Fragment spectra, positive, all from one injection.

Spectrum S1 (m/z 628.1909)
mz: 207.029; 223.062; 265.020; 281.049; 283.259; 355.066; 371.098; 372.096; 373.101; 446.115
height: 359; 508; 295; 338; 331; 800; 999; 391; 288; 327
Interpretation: Likely siloxane background ion. A better scan would help confirm this. (p = 0.93). RT 18.9 min. Collision energy 20.

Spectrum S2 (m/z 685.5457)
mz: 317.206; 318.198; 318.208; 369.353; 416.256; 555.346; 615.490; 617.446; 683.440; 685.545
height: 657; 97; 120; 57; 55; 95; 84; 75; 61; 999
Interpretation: Likely formula C45H74O3 ([M+Na]+, ion C45H74NaO3+). A better scan would help confirm this. (p = 0.74). RT 18.9 min. Collision energy 20.
Assigned peaks: 317.206: C18H30NaO3+; 685.545: precursor

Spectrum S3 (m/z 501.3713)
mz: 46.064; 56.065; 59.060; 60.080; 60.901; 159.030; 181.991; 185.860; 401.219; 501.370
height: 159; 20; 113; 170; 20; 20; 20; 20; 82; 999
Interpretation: Small ions: 60.080 C3H10N+, 59.060 C2H7N2+, 46.064 C2H8N+. RT 18.9 min. Collision energy 20.

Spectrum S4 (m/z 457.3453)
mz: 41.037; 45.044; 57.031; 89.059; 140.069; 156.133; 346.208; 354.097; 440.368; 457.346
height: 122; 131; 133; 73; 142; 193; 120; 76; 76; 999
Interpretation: Small ions: 140.069 C7H10NO2+, 89.059 C4H9O2+. Possible markers: 89.059 (polyethylene glycol unit). RT 18.9 min. Collision energy 20.

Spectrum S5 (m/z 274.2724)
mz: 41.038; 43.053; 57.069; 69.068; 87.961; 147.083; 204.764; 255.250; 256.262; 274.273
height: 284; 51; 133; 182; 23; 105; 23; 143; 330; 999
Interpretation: Composition C16H36NO2+; not identified further. A better scan would help confirm this. (p = 0.97). RT 18.9 min. Collision energy 20.
Structure candidates, most likely first: Lauryldiethanolamine, CCCCCCCCCCCCN(CCO)CCO as [M+H]+: 0.23; bis(2-hydroxyethyl)-methyl-undecylazanium, CCCCCCCCCCC[N+](C)(CCO)CCO as [M]+: 0.08; Palmitic acid, CCCCCCCCCCCCCCCC(=O)O as [M+NH4]+: 0.04; dihexyl-bis(2-hydroxyethyl)azanium, CCCCCC[N+](CCO)(CCO)CCCCCC as [M]+: 0.04; CCCCCCCCCCCC[N+](C)(CO)CCO as [M]+ (in silico): 0.03; something else: 0.58
Assigned peaks: 41.038: C3H5+; 43.053: C3H7+; 57.069: C4H9+; 256.262: C16H34NO+ (H2O lost); 274.273: precursor

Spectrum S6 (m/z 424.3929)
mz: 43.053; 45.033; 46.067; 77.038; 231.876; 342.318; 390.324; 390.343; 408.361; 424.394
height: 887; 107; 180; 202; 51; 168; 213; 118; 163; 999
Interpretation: Small ions: 77.038 C6H5+, 45.033 C2H5O+. RT 18.9 min. Collision energy 20.

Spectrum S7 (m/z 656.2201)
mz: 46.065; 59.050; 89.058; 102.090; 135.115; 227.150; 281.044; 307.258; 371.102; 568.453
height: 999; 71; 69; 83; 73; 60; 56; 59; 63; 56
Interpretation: Small ions: 135.115 C10H15+, 46.065 C2H8N+. RT 18.9 min. Collision energy 20.

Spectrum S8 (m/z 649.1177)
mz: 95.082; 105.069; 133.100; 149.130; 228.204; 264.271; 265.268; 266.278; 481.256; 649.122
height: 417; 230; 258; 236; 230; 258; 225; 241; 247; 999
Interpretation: Small ions: 133.100 C10H13+, 105.069 C8H9+. RT 18.9 min. Collision energy 20.

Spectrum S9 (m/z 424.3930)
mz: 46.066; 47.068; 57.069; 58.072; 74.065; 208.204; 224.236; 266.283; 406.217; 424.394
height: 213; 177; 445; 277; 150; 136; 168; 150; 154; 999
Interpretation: Small ions: 57.069 C4H9+. RT 19.0 min. Collision energy 20.

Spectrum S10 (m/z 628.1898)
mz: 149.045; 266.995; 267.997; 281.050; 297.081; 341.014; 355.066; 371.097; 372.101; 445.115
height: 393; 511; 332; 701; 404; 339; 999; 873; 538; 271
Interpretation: Small ions: 149.045 C6H5N4O+. RT 19.0 min. Collision energy 20.

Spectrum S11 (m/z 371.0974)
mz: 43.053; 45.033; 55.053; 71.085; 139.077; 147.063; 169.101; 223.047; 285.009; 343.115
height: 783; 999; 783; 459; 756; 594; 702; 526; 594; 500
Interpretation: Small ions: 71.085 C5H11+, 45.033 C2H5O+. The spectrum may be mixed. RT 19.0 min. Collision energy 20.

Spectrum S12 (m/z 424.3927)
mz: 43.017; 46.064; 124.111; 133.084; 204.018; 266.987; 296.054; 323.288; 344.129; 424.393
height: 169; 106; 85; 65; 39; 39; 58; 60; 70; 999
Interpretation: Small ions: 124.111 C8H14N+, 46.064 C2H8N+. RT 19.0 min. Collision energy 20.

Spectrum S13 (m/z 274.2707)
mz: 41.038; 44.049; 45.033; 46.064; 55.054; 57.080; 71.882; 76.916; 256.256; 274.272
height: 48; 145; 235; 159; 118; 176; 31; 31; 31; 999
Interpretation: Composition C16H36NO2+; not identified further. A better scan would help confirm this. (p = 0.98). RT 19.0 min. Collision energy 20.
Structure candidates for C16H35NO2 [M+H]+, most likely first: Lauryldiethanolamine, CCCCCCCCCCCCN(CCO)CCO: 0.23; something else: 0.77
Assigned peaks: 41.038: C3H5+; 44.049: C2H6N+; 45.033: C2H5O+; 46.064: C2H8N+; 55.054: C4H7+; 274.272: precursor

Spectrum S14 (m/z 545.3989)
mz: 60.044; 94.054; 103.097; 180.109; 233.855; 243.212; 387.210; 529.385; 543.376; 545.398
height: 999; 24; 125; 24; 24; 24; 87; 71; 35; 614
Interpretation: Formula candidates: C24H58N4O7P+ 0.38. Small ions: 103.097 C3H11N4+, 60.044 C2H6NO+. RT 19.0 min. Collision energy 20.

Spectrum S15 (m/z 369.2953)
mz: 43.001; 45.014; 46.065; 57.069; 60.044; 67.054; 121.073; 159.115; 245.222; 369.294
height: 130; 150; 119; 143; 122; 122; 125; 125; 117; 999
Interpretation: Small ions: 159.115 C12H15+, 67.054 C5H7+, 60.044 C2H6NO+, 46.065 C2H8N+. RT 19.0 min. Collision energy 20.

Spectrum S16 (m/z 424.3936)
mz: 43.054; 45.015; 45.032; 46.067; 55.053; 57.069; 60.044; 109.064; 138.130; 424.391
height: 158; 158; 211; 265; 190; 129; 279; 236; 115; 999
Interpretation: Small ions: 109.064 C7H9O+, 60.044 C2H6NO+, 57.069 C4H9+, 43.054 C3H7+. RT 19.0 min. Collision energy 20.

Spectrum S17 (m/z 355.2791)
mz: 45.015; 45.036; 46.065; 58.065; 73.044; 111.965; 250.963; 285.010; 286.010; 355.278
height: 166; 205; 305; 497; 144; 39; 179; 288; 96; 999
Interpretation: Small ions: 58.065 C3H8N+, 46.065 C2H8N+. RT 19.0 min. Collision energy 20.

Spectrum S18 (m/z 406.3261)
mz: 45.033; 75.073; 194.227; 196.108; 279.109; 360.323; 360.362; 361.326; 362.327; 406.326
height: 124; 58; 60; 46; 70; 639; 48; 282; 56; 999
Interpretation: Ion formula probably C23H45NNaO3+. Another ion of the same compound would help confirm this. RT 19.0 min. Collision energy 20.

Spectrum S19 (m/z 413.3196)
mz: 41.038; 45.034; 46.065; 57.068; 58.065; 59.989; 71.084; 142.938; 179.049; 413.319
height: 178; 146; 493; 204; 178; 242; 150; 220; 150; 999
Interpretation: Small ions: 58.065 C3H8N+, 46.065 C2H8N+, 41.038 C3H5+. RT 19.0 min. Collision energy 20.

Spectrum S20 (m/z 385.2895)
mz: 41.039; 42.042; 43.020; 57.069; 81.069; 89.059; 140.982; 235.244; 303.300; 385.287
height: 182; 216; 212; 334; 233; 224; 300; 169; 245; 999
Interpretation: Small ions: 89.059 C4H9O2+, 81.069 C6H9+. Possible markers: 89.059 (polyethylene glycol unit). RT 19.0 min. Collision energy 20.

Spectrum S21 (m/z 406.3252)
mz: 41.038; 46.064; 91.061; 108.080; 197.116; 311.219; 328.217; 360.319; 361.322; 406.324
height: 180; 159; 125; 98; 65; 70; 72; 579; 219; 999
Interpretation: Composition C23H45NNaO3+; not identified further. Another ion of the same compound would help confirm this. RT 19.0 min. Collision energy 20.

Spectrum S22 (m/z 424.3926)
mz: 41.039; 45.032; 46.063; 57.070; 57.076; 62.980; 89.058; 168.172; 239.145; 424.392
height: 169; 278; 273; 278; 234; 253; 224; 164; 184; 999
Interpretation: Small ions: 57.070 C4H9+, 41.039 C3H5+. RT 19.0 min. Collision energy 20.

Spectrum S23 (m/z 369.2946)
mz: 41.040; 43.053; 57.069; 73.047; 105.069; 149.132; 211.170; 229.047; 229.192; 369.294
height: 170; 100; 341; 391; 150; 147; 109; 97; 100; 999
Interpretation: Small ions: 149.132 C11H17+, 105.069 C8H9+. The spectrum may be mixed. RT 19.0 min. Collision energy 20.

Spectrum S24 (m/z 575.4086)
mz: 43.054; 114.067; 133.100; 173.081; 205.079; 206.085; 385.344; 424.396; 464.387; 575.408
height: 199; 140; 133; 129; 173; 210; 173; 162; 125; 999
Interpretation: Small ions: 173.081 C9H9N4+, 133.100 C10H13+, 43.054 C3H7+. RT 19.0 min. Collision energy 20.

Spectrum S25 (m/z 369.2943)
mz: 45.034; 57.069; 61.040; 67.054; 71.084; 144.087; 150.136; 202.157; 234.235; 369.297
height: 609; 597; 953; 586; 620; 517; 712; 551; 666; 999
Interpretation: Small ions: 67.054 C5H7+. The spectrum may be mixed. RT 19.0 min. Collision energy 20.

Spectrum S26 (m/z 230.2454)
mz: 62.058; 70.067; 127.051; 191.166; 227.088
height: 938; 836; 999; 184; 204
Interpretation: Ion formula probably C14H32NO+. A better scan would help confirm this. Much of the strong signal is not assigned to this ion. RT 19.0 min. Collision energy 20.

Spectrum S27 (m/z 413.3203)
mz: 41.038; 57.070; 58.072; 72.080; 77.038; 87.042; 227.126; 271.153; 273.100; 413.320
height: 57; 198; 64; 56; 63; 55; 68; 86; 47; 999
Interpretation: Small ions: 77.038 C6H5+, 57.070 C4H9+, 41.038 C3H5+. RT 19.0 min. Collision energy 20.

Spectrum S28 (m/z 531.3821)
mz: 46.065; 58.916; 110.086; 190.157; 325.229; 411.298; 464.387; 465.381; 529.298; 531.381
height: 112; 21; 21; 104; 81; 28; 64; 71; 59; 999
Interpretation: Formula candidates: C27H56N4O2PS+ 0.20. Small ions: 46.065 C2H8N+. RT 19.0 min. Collision energy 20.

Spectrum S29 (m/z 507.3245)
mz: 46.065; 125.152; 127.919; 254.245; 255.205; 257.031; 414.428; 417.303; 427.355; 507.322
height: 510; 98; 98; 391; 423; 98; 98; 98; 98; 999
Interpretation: Small ions: 46.065 C2H8N+. RT 19.0 min. Collision energy 20.

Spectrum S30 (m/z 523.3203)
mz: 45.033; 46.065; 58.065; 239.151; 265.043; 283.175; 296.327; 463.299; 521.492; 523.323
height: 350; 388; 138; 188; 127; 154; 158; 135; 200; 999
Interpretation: Small ions: 58.065 C3H8N+, 46.065 C2H8N+, 45.033 C2H5O+. RT 19.0 min. Collision energy 20.

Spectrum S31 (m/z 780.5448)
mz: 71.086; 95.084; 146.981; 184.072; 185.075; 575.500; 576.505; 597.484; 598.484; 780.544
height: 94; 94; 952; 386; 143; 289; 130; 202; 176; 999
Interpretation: Probably PC 34:2, C42H80NO8P, as [M+Na]+. Another ion of the same compound would help confirm this. (p = 0.90). RT 19.0 min. Collision energy 20.
Assigned peaks: 71.086: C5H11+; 95.084: C7H11+; 146.981: C2H5NaO4P+; 575.500: C37H67O4+; 597.484: C39H65O4+ (C3H15NNaO4P lost); 780.544: precursor

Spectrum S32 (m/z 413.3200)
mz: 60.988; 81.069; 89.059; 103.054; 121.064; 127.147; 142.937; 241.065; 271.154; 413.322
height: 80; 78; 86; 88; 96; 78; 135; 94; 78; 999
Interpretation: Small ions: 127.147 C9H19+, 121.064 C8H9O+, 89.059 C4H9O2+, 81.069 C6H9+. Possible markers: 89.059 (polyethylene glycol unit). RT 19.0 min. Collision energy 20.

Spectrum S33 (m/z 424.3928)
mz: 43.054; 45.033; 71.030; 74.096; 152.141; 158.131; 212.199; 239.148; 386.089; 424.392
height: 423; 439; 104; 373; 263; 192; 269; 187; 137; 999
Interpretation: Small ions: 74.096 C4H12N+, 45.033 C2H5O+, 43.054 C3H7+. RT 19.0 min. Collision energy 20.

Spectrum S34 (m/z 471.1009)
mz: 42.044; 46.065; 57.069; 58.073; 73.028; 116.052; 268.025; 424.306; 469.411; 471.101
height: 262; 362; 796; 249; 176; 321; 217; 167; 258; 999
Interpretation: Neutral losses: C8H13NO5 to 268.025. Small ions: 73.028 C3H5O2+, 57.069 C4H9+, 46.065 C2H8N+. RT 19.0 min. Collision energy 20.

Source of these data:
Organism: Homo sapiens
Mass spectrometer: Bruker TIMS tof MS
Preparation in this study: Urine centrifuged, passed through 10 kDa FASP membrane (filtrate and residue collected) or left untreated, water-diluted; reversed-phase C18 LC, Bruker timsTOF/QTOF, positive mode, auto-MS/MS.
Material: urine
Extract: FASP residue (concentrate)
This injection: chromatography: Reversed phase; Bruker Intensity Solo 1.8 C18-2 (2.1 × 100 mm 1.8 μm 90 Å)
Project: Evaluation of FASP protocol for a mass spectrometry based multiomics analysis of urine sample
